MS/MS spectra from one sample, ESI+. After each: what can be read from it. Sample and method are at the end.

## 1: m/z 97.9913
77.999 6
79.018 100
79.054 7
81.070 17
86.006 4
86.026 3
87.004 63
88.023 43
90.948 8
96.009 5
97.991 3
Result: Unassigned. Elutes at 0.4 min.

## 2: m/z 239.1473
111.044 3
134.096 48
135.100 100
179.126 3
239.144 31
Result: Best ion formula, uncertain: C13H20NO3+. The selected precursor is its M+1 isotope peak. Elutes at 2.8 min.

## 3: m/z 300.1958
109.101 2
123.117 1
137.083 20 C8H11NO+•
149.097 1
237.185 1
240.232 6
247.169 3 C16H23O2+ (loss of C3H3N)
265.180 3
270.147 6
283.190 1
285.172 44 C18H23NO2+•
300.195 100 precursor
Result: Best ion formula, uncertain: C19H26NO2+. Elutes at 3.9 min.

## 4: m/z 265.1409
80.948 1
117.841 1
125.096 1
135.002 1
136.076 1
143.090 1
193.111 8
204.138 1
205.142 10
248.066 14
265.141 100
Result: Composition C13H22NaO4+; not identified further. Another ion of the same compound would help confirm this. Elutes at 4.2 min.

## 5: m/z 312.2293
98.984 100 H4O4P+
155.047 15 C4H12O4P+ (loss of C10H23N)
211.109 12 C8H20O4P+ (loss of C6H15N)
267.174 5
271.167 34
Result: Ion C14H35NO4P+, likely [M+NH4]+ of C14H31O4P; structure open. Elutes at 5.0 min.
Structure candidates for C14H31O4P [M+NH4]+, most likely first: 0.11 dibutyl hexyl phosphate, CCCCCCOP(=O)(OCCCC)OCCCC | 0.04 butyl ethyl octyl phosphate, CCCCCCCCOP(=O)(OCC)OCCCC | 0.85 not listed

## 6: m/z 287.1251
80.948 13
82.945 15
97.930 3
108.044 3
113.060 43 C6H9O2+ (loss of C9H11NaO2)
161.133 4 C12H17+ (loss of C3H3NaO4)
222.900 5
231.139 4
240.911 17
245.078 26 C12H14NaO4+ (loss of C3H6)
252.204 5
269.224 5
287.125 100 precursor
Result: Best ion formula, uncertain: C15H20NaO4+. Elutes at 5.1 min.

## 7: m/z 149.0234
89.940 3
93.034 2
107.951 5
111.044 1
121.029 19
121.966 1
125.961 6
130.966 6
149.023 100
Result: Composition C8H5O3+; not identified further. Elutes at 10.0 min.

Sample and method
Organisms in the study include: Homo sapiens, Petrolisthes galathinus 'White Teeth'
Acquired on: Q Exactive
Study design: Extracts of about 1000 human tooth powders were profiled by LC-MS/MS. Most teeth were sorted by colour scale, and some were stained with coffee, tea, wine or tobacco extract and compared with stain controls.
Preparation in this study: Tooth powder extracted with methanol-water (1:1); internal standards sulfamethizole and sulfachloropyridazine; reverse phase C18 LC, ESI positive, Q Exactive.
Extract: methanol-water (1:1)
Method: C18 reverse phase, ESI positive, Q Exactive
Study: phase2 1000 teeth
